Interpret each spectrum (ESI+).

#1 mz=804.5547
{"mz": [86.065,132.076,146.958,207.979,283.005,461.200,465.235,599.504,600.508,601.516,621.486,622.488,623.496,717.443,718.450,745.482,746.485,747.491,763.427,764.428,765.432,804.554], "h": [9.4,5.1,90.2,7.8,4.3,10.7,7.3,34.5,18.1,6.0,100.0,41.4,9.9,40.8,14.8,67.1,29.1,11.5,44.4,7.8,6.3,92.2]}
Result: Tentatively the lipid PC 36:4 (C44H80NO8P, [M+Na]+). Observed at 9.2 min.
Assigned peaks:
804.554 C44H80NNaO8P+ (precursor)
745.482 C41H71NaO8P+ (C3H9N lost)
717.443 C39H67NaO8P+ (C5H13N lost)

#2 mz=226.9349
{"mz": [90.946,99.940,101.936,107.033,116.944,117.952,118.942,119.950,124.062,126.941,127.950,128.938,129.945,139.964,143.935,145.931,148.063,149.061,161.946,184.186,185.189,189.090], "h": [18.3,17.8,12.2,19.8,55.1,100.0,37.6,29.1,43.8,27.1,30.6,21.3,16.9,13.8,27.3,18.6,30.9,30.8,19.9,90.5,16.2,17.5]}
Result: Reads as inorganic or metal-containing ion. Observed at 9.3 min.

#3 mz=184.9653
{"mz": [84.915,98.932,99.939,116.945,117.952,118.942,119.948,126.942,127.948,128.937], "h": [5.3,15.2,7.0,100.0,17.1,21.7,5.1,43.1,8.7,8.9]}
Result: Reads as inorganic or metal-containing ion. Observed at 9.4 min.

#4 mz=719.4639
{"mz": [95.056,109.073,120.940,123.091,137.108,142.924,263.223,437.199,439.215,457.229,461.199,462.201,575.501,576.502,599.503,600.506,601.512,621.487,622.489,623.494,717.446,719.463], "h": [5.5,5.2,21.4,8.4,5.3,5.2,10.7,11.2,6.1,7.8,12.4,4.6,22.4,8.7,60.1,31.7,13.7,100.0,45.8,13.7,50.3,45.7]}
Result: Tentative composition C39H69NaO8P+. Observed at 9.1 min.

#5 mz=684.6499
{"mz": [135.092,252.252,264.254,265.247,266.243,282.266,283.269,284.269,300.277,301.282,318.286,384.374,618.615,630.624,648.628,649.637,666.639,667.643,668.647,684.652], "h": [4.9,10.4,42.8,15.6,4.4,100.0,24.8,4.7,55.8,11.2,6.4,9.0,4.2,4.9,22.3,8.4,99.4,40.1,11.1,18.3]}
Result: Tentative composition C42H86NO5+. Some main peaks are unassigned, so the spectrum may be mixed. Observed at 9.0 min.

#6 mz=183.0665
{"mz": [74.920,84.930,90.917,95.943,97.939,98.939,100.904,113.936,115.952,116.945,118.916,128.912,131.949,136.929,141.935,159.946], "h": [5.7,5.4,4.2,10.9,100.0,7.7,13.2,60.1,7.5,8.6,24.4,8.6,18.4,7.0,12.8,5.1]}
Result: Reads as inorganic or metal-containing ion. Observed at 9.7 min.

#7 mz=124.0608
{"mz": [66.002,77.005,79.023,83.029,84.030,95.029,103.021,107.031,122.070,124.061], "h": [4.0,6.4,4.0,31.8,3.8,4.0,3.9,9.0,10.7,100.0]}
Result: Tentative composition C3H10NO4+. This scan alone may not settle the call. Observed at 9.2 min.

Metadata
Organism or sample type: Agaricus thiersii
Acquired on: impact HD
Material: mushroom fruiting body tissue
Extract: methanol
Setting: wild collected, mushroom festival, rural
Title: Mount Pisgah Mushrooms 2019 Samples
Repository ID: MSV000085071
